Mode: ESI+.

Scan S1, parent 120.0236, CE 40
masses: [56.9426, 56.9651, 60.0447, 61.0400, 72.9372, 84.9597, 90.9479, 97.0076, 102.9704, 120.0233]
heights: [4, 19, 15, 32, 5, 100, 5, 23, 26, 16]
Reads as inorganic or metal-containing ion. Confidence 0.80. Elutes at 1.7 min.

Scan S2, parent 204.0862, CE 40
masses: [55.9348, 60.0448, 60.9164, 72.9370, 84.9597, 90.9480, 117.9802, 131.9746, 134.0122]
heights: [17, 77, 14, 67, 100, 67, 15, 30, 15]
Tentative composition C8H14NO5+. Much of the strong signal is not assigned to this ion. The spectrum may be mixed. Elutes at 1.7 min.

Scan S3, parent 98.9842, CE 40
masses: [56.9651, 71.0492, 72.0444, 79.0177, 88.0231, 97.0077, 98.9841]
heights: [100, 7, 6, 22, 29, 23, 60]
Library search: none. Formula: undetermined. The spectrum may be mixed. Elutes at 1.7 min.

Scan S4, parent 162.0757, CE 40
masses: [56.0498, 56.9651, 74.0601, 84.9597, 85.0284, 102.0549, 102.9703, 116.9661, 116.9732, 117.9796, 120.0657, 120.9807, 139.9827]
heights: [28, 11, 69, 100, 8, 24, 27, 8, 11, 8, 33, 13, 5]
Ion C6H12NO4+, likely [M+H]+ of C6H11NO4; structure open. Much of the strong signal is not assigned to this ion. Elutes at 1.7 min.

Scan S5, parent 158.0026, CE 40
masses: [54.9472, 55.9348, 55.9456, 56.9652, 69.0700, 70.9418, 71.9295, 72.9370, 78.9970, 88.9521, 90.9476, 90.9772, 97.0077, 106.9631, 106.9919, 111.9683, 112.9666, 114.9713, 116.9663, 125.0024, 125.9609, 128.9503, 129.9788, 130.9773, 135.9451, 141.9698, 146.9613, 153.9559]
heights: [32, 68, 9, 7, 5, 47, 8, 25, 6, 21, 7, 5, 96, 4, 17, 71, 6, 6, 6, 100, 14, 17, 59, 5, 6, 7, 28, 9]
Reads as inorganic or metal-containing ion. A better scan would help confirm this. Confidence 0.78. Elutes at 1.6 min.

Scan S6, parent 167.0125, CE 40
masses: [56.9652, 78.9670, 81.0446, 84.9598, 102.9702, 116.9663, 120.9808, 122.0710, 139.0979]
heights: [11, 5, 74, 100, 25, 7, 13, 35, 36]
Reads as inorganic or metal-containing ion. A better scan would help confirm this. Confidence 0.78. The spectrum may be mixed. Elutes at 1.7 min.

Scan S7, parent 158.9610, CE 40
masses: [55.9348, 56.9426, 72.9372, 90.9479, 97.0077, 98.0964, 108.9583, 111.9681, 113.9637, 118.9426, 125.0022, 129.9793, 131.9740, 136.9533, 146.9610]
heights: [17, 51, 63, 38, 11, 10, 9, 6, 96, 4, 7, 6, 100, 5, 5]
Reads as inorganic or metal-containing ion. Confidence 0.80. Elutes at 1.8 min.

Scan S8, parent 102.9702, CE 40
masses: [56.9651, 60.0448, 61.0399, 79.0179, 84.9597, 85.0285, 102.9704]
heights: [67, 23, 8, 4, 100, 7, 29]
Reads as calcium adduct ion (CaC2H2NNa+). Confidence 0.59. Elutes at 1.7 min.

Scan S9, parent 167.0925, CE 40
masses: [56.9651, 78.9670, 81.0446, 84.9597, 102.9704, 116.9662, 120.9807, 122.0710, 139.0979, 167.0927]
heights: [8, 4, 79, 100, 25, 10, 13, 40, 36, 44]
annotation: [null, null, "C4H5N2+ (loss of C3H6N2O)", null, null, null, null, "C6H8N3+ (loss of CH3NO)", "C6H11N4+ (loss of CO)", "C7H11N4O+ (precursor)"]
Tentative composition C7H11N4O+. Confidence 0.84. Elutes at 1.7 min.

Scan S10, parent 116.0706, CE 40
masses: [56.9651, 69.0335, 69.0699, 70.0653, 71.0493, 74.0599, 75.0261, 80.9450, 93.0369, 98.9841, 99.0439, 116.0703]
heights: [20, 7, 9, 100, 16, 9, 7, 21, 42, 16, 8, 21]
annotation: [null, "C4H5O+ (loss of CH5NO)", null, "C4H8N+ (loss of CH2O2)", "C4H7O+ (loss of CH3NO)", "C3H8NO+ (loss of C2H2O)", null, null, null, null, "C5H7O2+ (loss of NH3)", "C5H10NO2+ (precursor)"]
Tentative composition C5H10NO2+. Confidence 0.66. Elutes at 1.8 min.

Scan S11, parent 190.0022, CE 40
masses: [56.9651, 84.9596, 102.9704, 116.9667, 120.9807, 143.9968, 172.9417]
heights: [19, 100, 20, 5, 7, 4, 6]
Reads as inorganic or metal-containing ion. Confidence 0.80. Elutes at 1.7 min.

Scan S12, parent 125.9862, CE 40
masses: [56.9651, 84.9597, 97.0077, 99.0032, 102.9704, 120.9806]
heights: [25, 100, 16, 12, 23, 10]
Reads as inorganic or metal-containing ion. Confidence 0.80. Elutes at 1.7 min.

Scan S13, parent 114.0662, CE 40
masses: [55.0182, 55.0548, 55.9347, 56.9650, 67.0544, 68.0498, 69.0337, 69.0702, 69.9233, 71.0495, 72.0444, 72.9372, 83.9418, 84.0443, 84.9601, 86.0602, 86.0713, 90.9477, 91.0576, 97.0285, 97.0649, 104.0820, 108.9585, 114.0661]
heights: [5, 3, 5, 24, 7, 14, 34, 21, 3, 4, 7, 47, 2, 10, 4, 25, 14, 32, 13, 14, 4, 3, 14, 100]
Ion C4H8N3O+, likely [M+H]+ of C4H7N3O; structure open. The spectrum may be mixed. Elutes at 1.8 min.

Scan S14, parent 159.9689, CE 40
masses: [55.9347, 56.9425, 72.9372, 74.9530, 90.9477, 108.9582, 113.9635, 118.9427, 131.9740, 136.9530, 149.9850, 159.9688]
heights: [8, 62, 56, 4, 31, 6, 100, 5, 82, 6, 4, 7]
Reads as inorganic or metal-containing ion. Confidence 0.80. Elutes at 1.7 min.

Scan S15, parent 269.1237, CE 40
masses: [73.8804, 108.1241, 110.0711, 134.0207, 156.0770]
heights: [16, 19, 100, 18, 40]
annotation: [null, null, "C5H8N3+", null, "C6H10N3O2+"]
Likely N-Acetyl-L-carnosine, CC(=O)NCCC(=O)NC(Cc1cnc[nH]1)C(=O)O or a close isomer (C11H16N4O4, [M+H]+). Class: Carboxylic acids and derivatives. Confidence 0.81. Elutes at 1.7 min.
Possible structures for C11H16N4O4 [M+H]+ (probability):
  49% N-Acetyl-L-carnosine, CC(=O)NCCC(=O)NC(Cc1cnc[nH]1)C(=O)O
  7% Hydroxyprolyl-Histidine, O=C(O)C(Cc1cnc[nH]1)NC(=O)C1CC(O)CN1
  6% Histidylhydroxyproline, NC(Cc1c[nH]cn1)C(=O)N1CC(O)CC1C(=O)O
  38% none of these

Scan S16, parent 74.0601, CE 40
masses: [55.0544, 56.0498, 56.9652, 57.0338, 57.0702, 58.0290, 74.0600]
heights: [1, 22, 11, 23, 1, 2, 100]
annotation: [null, "C3H6N+ (loss of H2O)", null, "C3H5O+ (loss of NH3)", null, "C2H4NO+ (loss of CH4)", "C3H8NO+ (precursor)"]
Ion C3H8NO+, likely [M+H]+ of C3H7NO; structure open. Confidence 0.98. Elutes at 1.6 min.
Possible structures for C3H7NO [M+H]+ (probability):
  43% Aminoacetone, CC(=O)CN
  4% Propanamide, CCC(N)=O
  3% 3-Aminopropanal, NCCC=O
  50% none of these

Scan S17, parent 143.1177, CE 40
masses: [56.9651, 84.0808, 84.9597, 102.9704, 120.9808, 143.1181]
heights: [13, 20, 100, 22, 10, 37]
Tentative composition C7H15N2O+. The call may need more than this one scan. Much of the strong signal is not assigned to this ion. Elutes at 1.8 min.

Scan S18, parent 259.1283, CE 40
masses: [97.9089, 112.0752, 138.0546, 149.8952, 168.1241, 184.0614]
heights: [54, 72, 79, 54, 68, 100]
Tentative composition C11H19N2O5+. A better scan would help confirm this. Elutes at 1.7 min.

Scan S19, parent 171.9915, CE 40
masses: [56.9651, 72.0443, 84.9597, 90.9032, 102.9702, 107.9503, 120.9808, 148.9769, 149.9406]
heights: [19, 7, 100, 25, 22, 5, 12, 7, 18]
Reads as inorganic or metal-containing ion. Confidence 0.80. Elutes at 1.7 min.

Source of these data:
Organism or sample type: Canis lupus familiaris
MS platform: Thermo Q Exactive Orbitrap
Material: serum
Run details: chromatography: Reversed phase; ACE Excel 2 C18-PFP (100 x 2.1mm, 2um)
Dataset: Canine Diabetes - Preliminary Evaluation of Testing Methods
